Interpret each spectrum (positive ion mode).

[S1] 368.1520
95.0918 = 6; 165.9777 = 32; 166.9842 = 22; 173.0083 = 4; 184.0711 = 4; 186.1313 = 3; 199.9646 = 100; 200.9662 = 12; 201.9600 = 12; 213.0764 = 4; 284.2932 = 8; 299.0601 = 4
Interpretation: Best ion formula, uncertain: C19H30NS3+. Some main peaks are unassigned, so the spectrum may be mixed. RT 522 s.

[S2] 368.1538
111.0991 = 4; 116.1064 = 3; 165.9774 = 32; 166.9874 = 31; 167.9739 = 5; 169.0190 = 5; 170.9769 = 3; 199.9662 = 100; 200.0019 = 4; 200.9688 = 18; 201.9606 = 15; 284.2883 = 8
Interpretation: Best ion formula, uncertain: C19H30NS3+. Some main peaks are unassigned, so the spectrum may be mixed. RT 523 s.

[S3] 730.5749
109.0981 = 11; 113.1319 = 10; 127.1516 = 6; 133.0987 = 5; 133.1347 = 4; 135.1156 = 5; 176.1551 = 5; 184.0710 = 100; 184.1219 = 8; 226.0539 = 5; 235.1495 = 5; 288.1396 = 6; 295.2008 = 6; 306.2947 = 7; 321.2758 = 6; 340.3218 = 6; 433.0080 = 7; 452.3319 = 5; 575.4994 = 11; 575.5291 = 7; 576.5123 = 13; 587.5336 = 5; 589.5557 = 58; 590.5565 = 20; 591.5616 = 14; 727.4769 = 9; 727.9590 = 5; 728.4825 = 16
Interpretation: Best ion formula, uncertain: C41H81NO7P+. RT 523 s.

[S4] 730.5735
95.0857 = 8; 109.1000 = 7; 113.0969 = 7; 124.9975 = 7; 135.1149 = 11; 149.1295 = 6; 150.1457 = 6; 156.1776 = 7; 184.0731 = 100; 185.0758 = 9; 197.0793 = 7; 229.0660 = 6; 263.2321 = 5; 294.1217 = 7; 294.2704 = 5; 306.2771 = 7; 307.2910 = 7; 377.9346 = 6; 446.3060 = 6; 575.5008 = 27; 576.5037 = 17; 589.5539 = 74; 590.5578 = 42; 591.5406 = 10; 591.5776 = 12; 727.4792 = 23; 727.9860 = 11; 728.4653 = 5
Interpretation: Best ion formula, uncertain: C41H81NO7P+. Class: Glycerophospholipids. Confidence 0.86. RT 523 s.
Assigned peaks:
95.0857 C7H11+
109.1000 C8H13+
113.0969 C7H13O+
184.0731 C5H15NO4P+
197.0793 C10H13O4+
306.2771 C20H36NO+
446.3060 C23H45NO5P+
575.5008 C37H67O4+
589.5539 C39H73O3+

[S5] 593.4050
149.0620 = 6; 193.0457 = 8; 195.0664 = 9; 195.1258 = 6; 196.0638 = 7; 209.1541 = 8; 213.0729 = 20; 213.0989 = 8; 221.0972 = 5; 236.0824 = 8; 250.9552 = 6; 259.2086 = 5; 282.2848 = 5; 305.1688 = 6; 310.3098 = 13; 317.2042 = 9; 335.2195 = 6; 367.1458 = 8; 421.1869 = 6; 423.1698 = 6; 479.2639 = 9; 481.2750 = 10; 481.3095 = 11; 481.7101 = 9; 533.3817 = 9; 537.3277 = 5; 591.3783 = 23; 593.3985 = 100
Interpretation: Best ion formula, uncertain: C32H58NaO8+. A better scan would help confirm this. RT 524 s.

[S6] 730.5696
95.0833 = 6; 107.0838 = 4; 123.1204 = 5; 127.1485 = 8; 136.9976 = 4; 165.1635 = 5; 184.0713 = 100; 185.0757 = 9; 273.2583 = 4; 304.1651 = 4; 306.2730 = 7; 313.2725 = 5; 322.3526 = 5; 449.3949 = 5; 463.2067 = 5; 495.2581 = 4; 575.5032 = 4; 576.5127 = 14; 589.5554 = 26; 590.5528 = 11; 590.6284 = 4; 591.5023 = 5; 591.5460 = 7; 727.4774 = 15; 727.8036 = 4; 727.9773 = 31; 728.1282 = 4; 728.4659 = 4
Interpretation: Best ion formula, uncertain: C41H81NO7P+. Confidence 0.58. RT 525 s.
Assigned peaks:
127.1485 C9H19+
165.1635 C12H21+
273.2583 C20H33+
304.1651 C14H27NO4P+
313.2725 C19H37O3+
449.3949 C29H53O3+
589.5554 C39H73O3+
590.5528 C38H72NO3+
591.5460 C35H76O4P+

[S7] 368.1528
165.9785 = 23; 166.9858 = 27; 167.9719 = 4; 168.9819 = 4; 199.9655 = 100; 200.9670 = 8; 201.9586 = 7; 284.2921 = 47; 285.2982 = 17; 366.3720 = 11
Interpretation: Best ion formula, uncertain: C19H30NS3+. Some main peaks are unassigned, so the spectrum may be mixed. RT 525 s.

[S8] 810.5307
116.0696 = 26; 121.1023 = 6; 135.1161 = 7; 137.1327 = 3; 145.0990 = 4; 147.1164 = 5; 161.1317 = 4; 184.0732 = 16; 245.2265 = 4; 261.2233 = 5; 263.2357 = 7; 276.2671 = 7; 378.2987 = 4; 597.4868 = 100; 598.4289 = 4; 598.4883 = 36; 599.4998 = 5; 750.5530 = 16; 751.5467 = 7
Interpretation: A weak lead: PS 38:5, C44H76NO10P, [M+H]+. Confidence 0.62. RT 531 s.
Assigned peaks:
116.0696 C5H10NO2+
121.1023 C9H13+
135.1161 C10H15+
147.1164 C11H15+
184.0732 C5H15NO4P+
245.2265 C18H29+
261.2233 C18H29O+
263.2357 C18H31O+
276.2671 C19H34N+
378.2987 C23H40NO3+

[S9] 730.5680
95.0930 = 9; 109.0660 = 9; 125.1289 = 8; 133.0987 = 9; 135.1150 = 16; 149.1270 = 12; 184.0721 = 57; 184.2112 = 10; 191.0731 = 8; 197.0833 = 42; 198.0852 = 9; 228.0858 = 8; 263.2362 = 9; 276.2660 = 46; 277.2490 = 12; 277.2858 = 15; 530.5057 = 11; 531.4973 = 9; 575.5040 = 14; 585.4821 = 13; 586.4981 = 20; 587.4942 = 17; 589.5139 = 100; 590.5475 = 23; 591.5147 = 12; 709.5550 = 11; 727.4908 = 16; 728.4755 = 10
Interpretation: Low-mass fragments fit 149.1270 C6H17N2O2+, 109.0660 C7H9O+. RT 540 s.

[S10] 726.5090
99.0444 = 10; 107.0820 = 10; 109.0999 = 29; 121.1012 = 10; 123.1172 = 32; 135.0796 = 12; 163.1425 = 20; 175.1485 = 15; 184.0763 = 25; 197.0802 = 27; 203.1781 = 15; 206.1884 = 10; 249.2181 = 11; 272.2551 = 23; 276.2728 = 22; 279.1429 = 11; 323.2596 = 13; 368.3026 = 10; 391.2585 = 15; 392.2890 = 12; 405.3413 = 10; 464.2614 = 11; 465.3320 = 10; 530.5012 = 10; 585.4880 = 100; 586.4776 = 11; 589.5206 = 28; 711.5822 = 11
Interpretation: Best ion formula, uncertain: C40H73NO8P+. Confidence 0.82. RT 541 s.
Assigned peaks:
99.0444 C5H7O2+
109.0999 C8H13+
121.1012 C9H13+
123.1172 C9H15+
135.0796 C9H11O+
175.1485 C13H19+
184.0763 C12H10NO+
197.0802 C10H13O4+
203.1781 C15H23+
206.1884 C14H24N+
323.2596 C20H35O3+
391.2585 C20H40O5P+
392.2890 C20H43NO4P+
465.3320 C24H50O6P+
585.4880 C38H65O4+
589.5206 C38H69O4+

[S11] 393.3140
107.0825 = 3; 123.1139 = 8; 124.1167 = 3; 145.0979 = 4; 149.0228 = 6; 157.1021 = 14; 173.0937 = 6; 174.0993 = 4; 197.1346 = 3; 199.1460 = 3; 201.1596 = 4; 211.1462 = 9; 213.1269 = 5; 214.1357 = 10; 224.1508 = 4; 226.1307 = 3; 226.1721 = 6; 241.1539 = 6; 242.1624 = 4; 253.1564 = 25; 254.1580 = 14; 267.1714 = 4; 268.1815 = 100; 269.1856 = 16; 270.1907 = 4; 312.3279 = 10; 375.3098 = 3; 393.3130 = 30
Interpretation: Best ion formula, uncertain: C28H41O+. This spectrum alone may not be enough to confirm it. Confidence 0.53. RT 542 s.
Assigned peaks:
157.1021 C12H13+
211.1462 C16H19+
213.1269 C15H17O+
253.1564 C18H21O+
393.3130 C28H41O+ (precursor)
Candidates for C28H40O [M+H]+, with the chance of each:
Ergosta-4,6,8(14),22-tetraen-3-one, CC(C)C(C)C=CC(C)C1CCC2=C3C=CC4=CC(=O)CCC4(C)C3CCC21C, p=18%
other, p=82%

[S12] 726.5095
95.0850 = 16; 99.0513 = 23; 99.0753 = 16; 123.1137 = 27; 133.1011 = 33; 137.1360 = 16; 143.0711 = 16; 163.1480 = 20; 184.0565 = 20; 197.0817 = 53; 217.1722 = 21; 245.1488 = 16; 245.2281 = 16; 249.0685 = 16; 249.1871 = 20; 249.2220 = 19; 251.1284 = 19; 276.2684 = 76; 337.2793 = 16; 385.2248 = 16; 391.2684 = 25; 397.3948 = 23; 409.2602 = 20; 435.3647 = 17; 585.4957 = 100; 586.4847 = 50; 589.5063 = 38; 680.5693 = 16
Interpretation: Best ion formula, uncertain: C40H73NO8P+. Confidence 0.58. RT 543 s.
Assigned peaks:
95.0850 C7H11+
133.1011 C10H13+
143.0711 C7H11O3+
163.1480 C12H19+
197.0817 C10H13O4+
245.2281 C18H29+
249.2220 C17H29O+
251.1284 C14H19O4+
276.2684 C19H34N+
586.4847 C37H64NO4+

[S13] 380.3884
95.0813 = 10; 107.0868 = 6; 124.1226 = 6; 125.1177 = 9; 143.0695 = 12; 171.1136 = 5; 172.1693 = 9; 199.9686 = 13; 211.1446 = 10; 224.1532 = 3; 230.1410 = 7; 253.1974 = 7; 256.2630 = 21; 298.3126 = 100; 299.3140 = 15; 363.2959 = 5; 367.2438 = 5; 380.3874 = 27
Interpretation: Best ion formula, uncertain: C25H50NO+. Confidence 0.73. RT 545 s.
Assigned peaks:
107.0868 C8H11+
172.1693 C10H22NO+
256.2630 C16H34NO+
298.3126 C19H40NO+
380.3874 C25H50NO+ (precursor)

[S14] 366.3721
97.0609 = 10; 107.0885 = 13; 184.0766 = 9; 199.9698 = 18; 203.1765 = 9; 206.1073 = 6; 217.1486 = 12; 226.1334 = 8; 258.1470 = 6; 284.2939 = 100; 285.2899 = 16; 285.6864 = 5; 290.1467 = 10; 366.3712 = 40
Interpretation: Best ion formula, uncertain: C24H48NO+. A better scan would help confirm this. Confidence 0.83. RT 546 s.
Assigned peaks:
284.2939 C18H38NO+
366.3712 C24H48NO+ (precursor)

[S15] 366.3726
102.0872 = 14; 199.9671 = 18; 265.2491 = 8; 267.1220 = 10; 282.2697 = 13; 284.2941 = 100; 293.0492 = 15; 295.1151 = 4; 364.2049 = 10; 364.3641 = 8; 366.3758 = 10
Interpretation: Best ion formula, uncertain: C24H48NO+. Confidence 0.85. RT 551 s.
Assigned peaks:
284.2941 C18H38NO+
366.3758 C24H48NO+ (precursor)
Candidates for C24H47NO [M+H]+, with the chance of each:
N-cyclohexyloctadecanamide, CCCCCCCCCCCCCCCCCC(=O)NC1CCCCC1, p=13%
other, p=87%

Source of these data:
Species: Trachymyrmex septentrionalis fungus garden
Acquired on: maXis
Material: fungus garden
Latitude and longitude as deposited: 33.08 N, 81.77 W
Extract: dichloromethane-methanol 2:1
Method: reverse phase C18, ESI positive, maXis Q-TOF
Title: IIN - Fungus-growing T. septentrionalis Gardens Extracts LC-MS/MS
Accession: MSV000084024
